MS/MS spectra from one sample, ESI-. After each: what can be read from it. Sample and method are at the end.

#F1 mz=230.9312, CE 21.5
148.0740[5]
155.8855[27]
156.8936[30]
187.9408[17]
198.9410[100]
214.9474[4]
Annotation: Reads as inorganic or metal-containing ion. Confidence 0.80. RT = 33.6 min

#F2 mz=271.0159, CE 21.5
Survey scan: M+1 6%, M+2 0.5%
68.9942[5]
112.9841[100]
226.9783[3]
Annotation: Reads as inorganic or metal-containing ion. Confidence 0.80. RT = 33.6 min

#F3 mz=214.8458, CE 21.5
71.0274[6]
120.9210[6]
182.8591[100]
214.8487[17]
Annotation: Reads as inorganic or metal-containing ion. This scan alone may not settle the call. Confidence 0.78. The spectrum may be mixed. RT = 33.6 min

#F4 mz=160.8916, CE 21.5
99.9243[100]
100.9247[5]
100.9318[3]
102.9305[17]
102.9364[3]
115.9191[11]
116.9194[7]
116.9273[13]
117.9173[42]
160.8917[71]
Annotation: Reads as inorganic or metal-containing ion. Confidence 0.80. The spectrum may be mixed. RT = 33.6 min

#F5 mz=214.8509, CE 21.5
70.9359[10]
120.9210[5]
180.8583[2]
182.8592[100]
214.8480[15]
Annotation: Reads as inorganic or metal-containing ion. This scan alone may not settle the call. Confidence 0.78. The spectrum may be mixed. RT = 33.6 min

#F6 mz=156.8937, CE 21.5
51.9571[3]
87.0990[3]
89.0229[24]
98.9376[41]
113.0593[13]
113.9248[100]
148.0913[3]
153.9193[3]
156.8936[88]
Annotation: Reads as inorganic or metal-containing ion. Confidence 0.80. The spectrum may be mixed. RT = 33.6 min

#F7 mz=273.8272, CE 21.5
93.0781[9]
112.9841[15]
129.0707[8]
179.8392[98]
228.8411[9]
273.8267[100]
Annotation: Reads as inorganic or metal-containing ion. Confidence 0.65. RT = 33.6 min

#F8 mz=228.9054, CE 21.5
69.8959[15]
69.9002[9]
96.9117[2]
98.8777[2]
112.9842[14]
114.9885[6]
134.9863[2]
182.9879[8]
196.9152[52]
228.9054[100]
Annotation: Reads as inorganic or metal-containing ion. Confidence 0.80. RT = 33.6 min

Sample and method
Species: Solanum lycopersicum
Instrument: Thermo Q Exactive Plus Orbitrap
Sample metadata: treatment: hypoxia (48 h waterlogging); method: C30 reversed phase, negative mode; material: roots; strain: Moneymaker; extract: isopropanol/chloroform/methanol lipid extraction; chromatography: Reversed phase; Thermo Accucore C30 (150 x 2.1mm,2.6um)
Data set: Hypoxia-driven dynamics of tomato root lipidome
